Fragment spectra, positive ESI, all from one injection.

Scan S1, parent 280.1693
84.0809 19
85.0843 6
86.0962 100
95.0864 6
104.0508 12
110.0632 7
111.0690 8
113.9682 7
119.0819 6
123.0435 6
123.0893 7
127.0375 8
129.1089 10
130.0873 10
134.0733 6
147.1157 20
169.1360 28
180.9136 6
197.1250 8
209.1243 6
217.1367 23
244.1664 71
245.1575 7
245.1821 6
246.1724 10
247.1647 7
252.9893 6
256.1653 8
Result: Fragments with one fitting formula: 130.0873 C6H12NO2+, 95.0864 C7H11+, 86.0962 C5H12N+, 84.0809 C5H10N+. Commonly read as 86.0962 (leucine or isoleucine immonium), 84.0809 (lysine or pipecolate immonium), though other structures fit. tR 1.4 min.

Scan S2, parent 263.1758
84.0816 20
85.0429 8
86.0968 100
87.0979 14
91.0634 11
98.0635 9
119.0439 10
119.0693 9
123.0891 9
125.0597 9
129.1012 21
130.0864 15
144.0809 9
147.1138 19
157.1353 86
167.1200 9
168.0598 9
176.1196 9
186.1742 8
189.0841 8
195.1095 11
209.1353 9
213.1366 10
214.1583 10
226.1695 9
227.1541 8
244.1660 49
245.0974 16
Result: Fragments with one fitting formula: 144.0809 C10H10N+, 86.0968 C5H12N+, 84.0816 C5H10N+. Commonly read as 86.0968 (leucine or isoleucine immonium), 84.0816 (lysine or pipecolate immonium), though other structures fit. tR 1.4 min.

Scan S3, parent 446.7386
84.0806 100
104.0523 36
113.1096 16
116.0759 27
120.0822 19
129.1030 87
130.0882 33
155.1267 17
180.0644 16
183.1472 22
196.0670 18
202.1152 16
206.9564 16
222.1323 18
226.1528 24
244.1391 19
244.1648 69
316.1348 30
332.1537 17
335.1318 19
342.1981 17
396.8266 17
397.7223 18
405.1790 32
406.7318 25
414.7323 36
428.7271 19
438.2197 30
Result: Neutral losses: H2O to 428.7271. Fragments with one fitting formula: 84.0806 C5H10N+. Commonly read as 84.0806 (lysine or pipecolate immonium), though other structures fit. tR 1.4 min.

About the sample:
Organism listed for the study: Escherichia coli
Mass spectrometer: maXis 4G
Study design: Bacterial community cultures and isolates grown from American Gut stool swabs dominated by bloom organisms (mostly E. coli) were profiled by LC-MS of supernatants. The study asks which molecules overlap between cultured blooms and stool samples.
Medium: tryptic soy broth
Material: culture supernatant
Extract: solid-phase extraction, methanol eluate
Dataset: AMG Bloom Attack
